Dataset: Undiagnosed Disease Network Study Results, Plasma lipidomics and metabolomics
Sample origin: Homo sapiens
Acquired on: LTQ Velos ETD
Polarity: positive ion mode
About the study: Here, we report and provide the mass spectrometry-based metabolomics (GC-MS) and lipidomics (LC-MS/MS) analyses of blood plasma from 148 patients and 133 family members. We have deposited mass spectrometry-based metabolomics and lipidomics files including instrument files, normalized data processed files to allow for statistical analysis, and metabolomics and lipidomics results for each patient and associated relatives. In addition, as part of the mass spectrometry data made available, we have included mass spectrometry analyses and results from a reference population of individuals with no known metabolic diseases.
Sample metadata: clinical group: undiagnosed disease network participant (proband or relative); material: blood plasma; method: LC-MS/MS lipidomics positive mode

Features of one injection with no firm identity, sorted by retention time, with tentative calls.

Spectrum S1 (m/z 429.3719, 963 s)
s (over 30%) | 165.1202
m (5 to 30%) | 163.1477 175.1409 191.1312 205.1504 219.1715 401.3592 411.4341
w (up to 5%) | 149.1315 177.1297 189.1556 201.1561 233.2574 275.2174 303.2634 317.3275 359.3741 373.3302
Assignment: Tentative composition C29H49O2+. This scan alone may not settle the call. Much of the strong signal is not assigned to this ion.

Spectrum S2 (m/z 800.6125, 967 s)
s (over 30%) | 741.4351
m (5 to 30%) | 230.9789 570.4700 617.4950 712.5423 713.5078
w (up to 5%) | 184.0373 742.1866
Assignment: Tentative composition C45H87NO8P+. This scan alone may not settle the call. Much of the strong signal is not assigned to this ion.

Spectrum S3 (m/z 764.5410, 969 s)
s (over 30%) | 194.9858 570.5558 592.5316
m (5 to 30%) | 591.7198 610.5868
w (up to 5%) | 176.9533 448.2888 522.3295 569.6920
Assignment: Tentative composition C40H79NO10P+. This scan alone may not settle the call. Estimated probability 0.71.
Annotated peaks: 592.5316 C37H70NO4+

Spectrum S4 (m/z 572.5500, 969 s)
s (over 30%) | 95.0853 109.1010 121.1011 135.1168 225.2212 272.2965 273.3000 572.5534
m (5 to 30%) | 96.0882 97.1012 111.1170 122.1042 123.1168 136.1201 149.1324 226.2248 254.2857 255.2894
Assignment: Low-mass fragments fit 149.1324 C11H17+, 135.1168 C10H15+, 123.1168 C9H15+, 121.1011 C9H13+, 111.1170 C8H15+, 109.1010 C8H13+, 97.1012 C7H13+, 95.0853 C7H11+. No confident formula. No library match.

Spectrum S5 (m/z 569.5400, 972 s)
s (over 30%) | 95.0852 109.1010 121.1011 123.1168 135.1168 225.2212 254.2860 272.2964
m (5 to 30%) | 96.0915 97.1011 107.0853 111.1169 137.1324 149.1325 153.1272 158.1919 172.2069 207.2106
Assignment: Low-mass fragments fit 153.1272 C10H17O+, 149.1325 C11H17+, 137.1324 C10H17+, 135.1168 C10H15+, 123.1168 C9H15+, 121.1011 C9H13+, 111.1169 C8H15+, 109.1010 C8H13+, 107.0853 C8H11+, 97.1011 C7H13+, 95.0852 C7H11+. No confident formula. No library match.

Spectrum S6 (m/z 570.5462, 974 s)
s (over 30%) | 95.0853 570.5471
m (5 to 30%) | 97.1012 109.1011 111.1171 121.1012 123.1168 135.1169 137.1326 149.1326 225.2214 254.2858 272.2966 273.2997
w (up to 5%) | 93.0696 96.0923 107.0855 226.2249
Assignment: Low-mass fragments fit 149.1326 C11H17+, 137.1326 C10H17+, 135.1169 C10H15+, 123.1168 C9H15+, 121.1012 C9H13+, 111.1171 C8H15+, 109.1011 C8H13+, 107.0855 C8H11+, 97.1012 C7H13+, 95.0853 C7H11+, 93.0696 C7H9+. No confident formula. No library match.

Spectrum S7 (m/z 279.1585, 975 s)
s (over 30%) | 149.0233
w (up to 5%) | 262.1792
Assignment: Ion C16H23O4+, likely [M+H]+ of C16H22O4; structure open. Class: Benzene and substituted derivatives. Estimated probability 0.75.
Structure candidates for C16H22O4 [M+H]+, most likely first: 29% Dibutyl phthalate, CCCCOC(=O)c1ccccc1C(=O)OCCCC; 8% Diisobutyl phthalate, CC(C)COC(=O)c1ccccc1C(=O)OCC(C)C; 6% Octyl hydrogen phthalate, CCCCCCCCOC(=O)c1ccccc1C(=O)O; 6% MEHP, CCCCC(CC)COC(=O)c1ccccc1C(=O)O; 51% not listed
Annotated peaks: 149.0233 C8H5O3+

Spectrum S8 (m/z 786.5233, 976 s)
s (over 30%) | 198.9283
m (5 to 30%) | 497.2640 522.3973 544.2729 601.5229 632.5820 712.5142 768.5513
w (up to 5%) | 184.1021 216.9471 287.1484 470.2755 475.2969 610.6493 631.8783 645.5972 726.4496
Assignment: Tentative composition C40H78NNaO10P+. Another ion of the same compound would help confirm this. Estimated probability 0.71.
Annotated peaks: 198.9283 C2O9P+; 497.2640 C24H43NaO7P+; 632.5820 C37H78NO6+; 712.5142 C36H75NO10P+

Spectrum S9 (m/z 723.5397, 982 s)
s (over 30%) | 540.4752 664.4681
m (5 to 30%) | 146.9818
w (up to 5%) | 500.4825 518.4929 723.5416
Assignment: A weak lead: SM 34:2;O2, C39H77N2O6P, [M+Na]+. Estimated probability 0.55.
Annotated peaks: 146.9818 C2H5NaO4P+; 664.4681 C36H68NNaO6P+; 723.5416 C39H77N2NaO6P+ (precursor)

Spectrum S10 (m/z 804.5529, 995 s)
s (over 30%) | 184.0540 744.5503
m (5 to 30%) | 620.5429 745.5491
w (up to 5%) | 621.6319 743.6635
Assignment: Tentative composition C46H79NO8P+. This scan alone may not settle the call.

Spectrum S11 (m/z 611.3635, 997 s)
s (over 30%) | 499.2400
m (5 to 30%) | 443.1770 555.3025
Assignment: Tentative composition C40H52O3P+. Class: Benzene and substituted derivatives. Estimated probability 0.66.
Structure candidates for C40H51O3P [M+H]+, most likely first: 10% CC(C)(C)c1ccc(OP(Oc2ccc(-c3ccccc3)cc2)Oc2ccc(C(C)(C)C)cc2C(C)(C)C)c(C(C)(C)C)c1 (in silico); 90% not listed
Annotated peaks: 443.1770 C28H28O3P+; 499.2400 C32H36O3P+; 555.3025 C36H44O3P+

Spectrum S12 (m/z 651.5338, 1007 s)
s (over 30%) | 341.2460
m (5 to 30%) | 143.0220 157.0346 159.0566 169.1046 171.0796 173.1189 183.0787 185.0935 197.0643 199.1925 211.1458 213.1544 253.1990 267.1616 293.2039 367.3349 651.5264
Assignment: Ion C43H71O4+, likely [M+H-H2O]+ of C43H72O5; structure open. Class: Glycerolipids. This scan alone may not settle the call. Estimated probability 0.88.
Annotated peaks: 171.0796 C12H11O+; 341.2460 C23H33O2+; 367.3349 C27H43+

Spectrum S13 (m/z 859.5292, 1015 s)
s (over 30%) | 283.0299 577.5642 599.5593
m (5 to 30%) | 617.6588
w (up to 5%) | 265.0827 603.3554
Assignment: Tentative composition C43H81NaO13P+. This scan alone may not settle the call.

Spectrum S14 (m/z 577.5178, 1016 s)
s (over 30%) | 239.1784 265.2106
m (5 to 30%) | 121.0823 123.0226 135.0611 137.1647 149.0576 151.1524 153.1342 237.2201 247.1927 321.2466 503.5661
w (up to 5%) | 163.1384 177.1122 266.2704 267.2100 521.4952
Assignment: Tentative composition C37H69O4+.

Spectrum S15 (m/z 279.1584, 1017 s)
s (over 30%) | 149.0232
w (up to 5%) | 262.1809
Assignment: Ion C16H23O4+, likely [M+H]+ of C16H22O4; structure open. Class: Benzene and substituted derivatives. Estimated probability 0.79.
Structure candidates for C16H22O4 [M+H]+, most likely first: 27% Dibutyl phthalate, CCCCOC(=O)c1ccccc1C(=O)OCCCC; 7% Diisobutyl phthalate, CC(C)COC(=O)c1ccccc1C(=O)OCC(C)C; 7% Octyl hydrogen phthalate, CCCCCCCCOC(=O)c1ccccc1C(=O)O; 59% not listed
Annotated peaks: 149.0232 C8H5O3+

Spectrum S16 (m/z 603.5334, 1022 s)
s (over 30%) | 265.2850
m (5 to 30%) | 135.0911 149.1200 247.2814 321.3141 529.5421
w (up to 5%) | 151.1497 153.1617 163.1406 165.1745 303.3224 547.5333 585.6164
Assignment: Tentative composition C39H71O4+. Much of the strong signal is not assigned to this ion.

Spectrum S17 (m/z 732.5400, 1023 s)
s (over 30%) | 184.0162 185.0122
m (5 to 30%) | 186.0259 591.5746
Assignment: Tentative composition C40H77NO8P+. The selected precursor is its M+2 isotope peak. Estimated probability 0.54.

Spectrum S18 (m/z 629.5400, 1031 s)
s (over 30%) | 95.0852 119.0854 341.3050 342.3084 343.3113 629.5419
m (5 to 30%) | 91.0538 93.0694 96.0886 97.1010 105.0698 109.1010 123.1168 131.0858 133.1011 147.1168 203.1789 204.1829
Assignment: Tentative composition C41H71O4+. The selected precursor is its M+2 isotope peak. Estimated probability 0.81.

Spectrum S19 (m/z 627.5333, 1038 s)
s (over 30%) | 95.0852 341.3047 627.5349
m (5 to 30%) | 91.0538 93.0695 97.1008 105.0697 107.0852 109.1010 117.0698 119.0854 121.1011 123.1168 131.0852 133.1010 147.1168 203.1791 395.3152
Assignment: Tentative composition C41H71O4+.
Annotated peaks: 91.0538 C7H7+; 93.0695 C7H9+; 95.0852 C7H11+; 97.1008 C7H13+; 105.0697 C8H9+; 107.0852 C8H11+; 109.1010 C8H13+; 117.0698 C9H9+; 119.0854 C9H11+; 121.1011 C9H13+; 123.1168 C9H15+; 131.0852 C10H11+; 133.1010 C10H13+; 147.1168 C11H15+; 203.1791 C15H23+; 341.3047 C21H41O3+; 395.3152 C24H43O4+; 627.5349 C41H71O4+ (precursor)

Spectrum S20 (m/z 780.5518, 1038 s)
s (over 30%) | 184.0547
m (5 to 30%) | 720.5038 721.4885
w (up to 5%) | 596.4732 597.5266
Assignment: Composition C44H79NO8P+; not identified further. This scan alone may not settle the call. Much of the strong signal is not assigned to this ion.

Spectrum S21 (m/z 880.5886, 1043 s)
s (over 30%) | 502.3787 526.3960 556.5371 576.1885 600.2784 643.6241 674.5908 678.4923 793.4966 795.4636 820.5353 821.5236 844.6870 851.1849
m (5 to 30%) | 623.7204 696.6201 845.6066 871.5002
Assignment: Tentative composition C45H87NO13P+. This scan alone may not settle the call.

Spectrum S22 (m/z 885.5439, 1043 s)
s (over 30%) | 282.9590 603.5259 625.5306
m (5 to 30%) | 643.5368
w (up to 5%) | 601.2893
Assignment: Tentative composition C45H83NaO13P+. This scan alone may not settle the call. Estimated probability 0.70.

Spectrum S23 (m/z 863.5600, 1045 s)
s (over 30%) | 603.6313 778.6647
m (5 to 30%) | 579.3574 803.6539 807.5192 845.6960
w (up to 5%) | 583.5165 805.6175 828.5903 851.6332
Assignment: Tentative composition C45H84O13P+. This scan alone may not settle the call. Much of the strong signal is not assigned to this ion.

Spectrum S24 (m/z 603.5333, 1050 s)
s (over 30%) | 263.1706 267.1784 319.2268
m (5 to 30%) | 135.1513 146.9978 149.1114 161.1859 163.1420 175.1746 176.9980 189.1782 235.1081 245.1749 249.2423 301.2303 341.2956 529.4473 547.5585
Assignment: Composition C39H71O4+; not identified further. This scan alone may not settle the call.

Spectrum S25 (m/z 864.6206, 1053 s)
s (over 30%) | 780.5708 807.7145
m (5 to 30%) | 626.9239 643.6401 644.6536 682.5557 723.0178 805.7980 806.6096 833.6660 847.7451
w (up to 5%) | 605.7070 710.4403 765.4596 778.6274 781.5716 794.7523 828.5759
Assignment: Tentative composition C46H90NO11S+. This scan alone may not settle the call.
